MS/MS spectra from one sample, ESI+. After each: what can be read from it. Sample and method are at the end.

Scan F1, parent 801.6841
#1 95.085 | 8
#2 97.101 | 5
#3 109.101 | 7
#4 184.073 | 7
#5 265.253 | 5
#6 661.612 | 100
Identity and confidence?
Low-mass fragments fit 109.101 C8H13+, 97.101 C7H13+, 95.085 C7H11+. No confident formula. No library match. The spectrum may be mixed. tR 18.2 min. CE 30.

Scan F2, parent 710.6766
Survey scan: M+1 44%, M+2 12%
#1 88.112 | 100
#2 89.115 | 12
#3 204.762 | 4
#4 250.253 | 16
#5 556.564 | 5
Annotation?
Low-mass fragments fit 88.112 C5H14N+. Tentative formulas, best first: C43H88N3O4+ (75% of fragment height). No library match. tR 18.3 min. CE 30.

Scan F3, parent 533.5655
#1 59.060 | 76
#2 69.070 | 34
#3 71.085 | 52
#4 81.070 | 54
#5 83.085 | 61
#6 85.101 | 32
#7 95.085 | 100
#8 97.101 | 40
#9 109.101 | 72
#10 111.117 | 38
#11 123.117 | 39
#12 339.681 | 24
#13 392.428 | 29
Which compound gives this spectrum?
Low-mass fragments fit 111.117 C8H15+, 109.101 C8H13+, 97.101 C7H13+, 95.085 C7H11+, 85.101 C6H13+, 83.085 C6H11+, 81.070 C6H9+, 71.085 C5H11+, 69.070 C5H9+, 59.060 C2H7N2+. No confident formula. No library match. The spectrum may be mixed. tR 18.2 min. CE 30.

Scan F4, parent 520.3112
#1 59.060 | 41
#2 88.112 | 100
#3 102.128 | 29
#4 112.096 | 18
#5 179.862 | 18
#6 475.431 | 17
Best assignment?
Low-mass fragments fit 102.128 C6H16N+, 88.112 C5H14N+, 59.060 C2H7N2+. No confident formula. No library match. The spectrum may be mixed. tR 18.0 min. CE 30.

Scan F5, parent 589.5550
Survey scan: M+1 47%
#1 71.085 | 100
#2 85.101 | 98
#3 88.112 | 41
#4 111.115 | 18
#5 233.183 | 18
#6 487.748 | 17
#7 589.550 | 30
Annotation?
Ion formula probably C39H73O3+. Another ion of the same compound would help confirm this. tR 18.4 min. CE 30.
Peaks: 589.550 precursor; 85.101 C6H13+; 71.085 C5H11+

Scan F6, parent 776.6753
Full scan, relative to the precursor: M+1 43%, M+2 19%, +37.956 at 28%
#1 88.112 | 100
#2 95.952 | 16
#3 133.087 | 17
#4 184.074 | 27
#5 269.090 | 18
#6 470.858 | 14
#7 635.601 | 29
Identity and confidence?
Ion formula probably C48H90NO6+. This scan alone may not settle the call. tR 18.1 min. CE 30.

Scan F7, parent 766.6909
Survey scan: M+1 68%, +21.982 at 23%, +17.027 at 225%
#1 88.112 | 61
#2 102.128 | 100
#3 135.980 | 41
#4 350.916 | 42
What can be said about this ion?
Ion formula probably C47H92NO6+. tR 18.4 min. CE 30.

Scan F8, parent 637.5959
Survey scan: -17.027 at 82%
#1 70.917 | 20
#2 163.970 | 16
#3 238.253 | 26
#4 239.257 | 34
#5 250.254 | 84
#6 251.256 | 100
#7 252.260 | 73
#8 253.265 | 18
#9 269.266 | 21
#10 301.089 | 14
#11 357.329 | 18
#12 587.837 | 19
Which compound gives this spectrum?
Composition C40H78NO4+; not identified further. What was isolated is the M+1 isotope of that ion. tR 18.1 min. CE 30.

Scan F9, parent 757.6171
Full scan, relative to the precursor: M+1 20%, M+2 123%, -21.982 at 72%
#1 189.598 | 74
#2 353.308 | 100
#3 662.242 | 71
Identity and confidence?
Composition C47H82NO6+; not identified further. What was isolated is the M+1 isotope of that ion. tR 18.0 min. CE 30.

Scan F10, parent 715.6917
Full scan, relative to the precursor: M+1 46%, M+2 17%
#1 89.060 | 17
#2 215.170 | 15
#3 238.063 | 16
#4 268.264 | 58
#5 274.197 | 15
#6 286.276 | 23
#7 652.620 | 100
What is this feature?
Ion formula probably C43H91N2O5+. tR 17.9 min. CE 30.

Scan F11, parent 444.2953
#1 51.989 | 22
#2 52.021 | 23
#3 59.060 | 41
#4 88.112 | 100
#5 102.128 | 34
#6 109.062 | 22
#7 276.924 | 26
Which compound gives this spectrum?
Low-mass fragments fit 102.128 C6H16N+, 88.112 C5H14N+, 59.060 C2H7N2+. No confident formula. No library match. The spectrum may be mixed. tR 18.0 min. CE 30.

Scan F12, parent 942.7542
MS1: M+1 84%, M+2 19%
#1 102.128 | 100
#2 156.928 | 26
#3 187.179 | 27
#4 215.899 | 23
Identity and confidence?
Ion formula probably C61H100NO6+. Likely class: Glycerolipids. tR 17.9 min. CE 30.

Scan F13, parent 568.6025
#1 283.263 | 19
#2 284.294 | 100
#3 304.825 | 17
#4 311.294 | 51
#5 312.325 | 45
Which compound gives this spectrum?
Ion formula probably C37H78NO2+. The spectrum may be mixed. tR 18.2 min. CE 30.
Peaks: 312.325 C20H42NO+; 311.294 C20H39O2+; 284.294 C18H38NO+; 283.263 C18H35O2+

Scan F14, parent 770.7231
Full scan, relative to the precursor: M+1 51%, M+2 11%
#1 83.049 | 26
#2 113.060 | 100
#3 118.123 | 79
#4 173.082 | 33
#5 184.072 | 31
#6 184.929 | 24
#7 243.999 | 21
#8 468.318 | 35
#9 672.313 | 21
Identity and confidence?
Low-mass fragments fit 173.082 C9H9N4+, 118.123 C6H16NO+, 113.060 C6H9O2+, 83.049 C5H7O+. No confident formula. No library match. tR 18.3 min. CE 30.

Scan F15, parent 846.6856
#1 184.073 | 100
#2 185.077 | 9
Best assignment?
[M+H]+ of PC 40:1, C48H94NO8P. What was isolated is the M+2 isotope of that ion. The spectrum may be mixed. tR 18.0 min. CE 30.

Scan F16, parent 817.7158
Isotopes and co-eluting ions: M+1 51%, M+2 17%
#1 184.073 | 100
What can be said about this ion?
Ion C47H98N2O6P+, likely [M+H]+ of C47H97N2O6P; structure open. Likely class: Sphingolipids. tR 18.3 min. CE 30.
Peaks: 184.073 C5H15NO4P+

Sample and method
Species: Caenorhabditis elegans
Instrument: Thermo Orbitrap ID-X Tribrid
Method: positive mode lipidomics, C18
Medium: NGM plates with OP50, 51 mM NaCl
Time: day 1 adult
Material: whole worms (day 1 adults)
Genotype: wild type
This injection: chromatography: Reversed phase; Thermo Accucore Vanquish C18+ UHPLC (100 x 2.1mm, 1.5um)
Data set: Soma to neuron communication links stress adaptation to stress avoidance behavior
